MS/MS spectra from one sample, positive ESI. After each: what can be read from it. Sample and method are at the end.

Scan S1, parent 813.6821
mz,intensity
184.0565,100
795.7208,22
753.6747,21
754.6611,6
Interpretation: Ion formula probably C47H94N2O6P+. A better scan would help confirm this. Some main peaks are unassigned, so the spectrum may be mixed. tR 23.6 min.

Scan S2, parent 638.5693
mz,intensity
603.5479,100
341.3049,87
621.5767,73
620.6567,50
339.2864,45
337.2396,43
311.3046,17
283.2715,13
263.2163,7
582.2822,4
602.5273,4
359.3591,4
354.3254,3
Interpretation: Ion formula probably C39H76NO5+. A better scan would help confirm this. tR 23.6 min.

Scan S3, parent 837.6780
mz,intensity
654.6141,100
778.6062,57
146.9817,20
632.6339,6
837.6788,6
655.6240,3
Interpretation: Probably SM 42:1;O2, C47H95N2O6P, as [M+Na]+. tR 23.6 min.
Peak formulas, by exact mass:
  837.6788 C47H95N2NaO6P+ precursor
  778.6062 C44H86NNaO6P+ (C3H9N lost)
  654.6141 C42H81NNaO2+ (C5H14NO4P lost)
  632.6339 C42H82NO2+
  146.9817 C2H5NaO4P+

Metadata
MS platform: LTQ Velos ETD
Study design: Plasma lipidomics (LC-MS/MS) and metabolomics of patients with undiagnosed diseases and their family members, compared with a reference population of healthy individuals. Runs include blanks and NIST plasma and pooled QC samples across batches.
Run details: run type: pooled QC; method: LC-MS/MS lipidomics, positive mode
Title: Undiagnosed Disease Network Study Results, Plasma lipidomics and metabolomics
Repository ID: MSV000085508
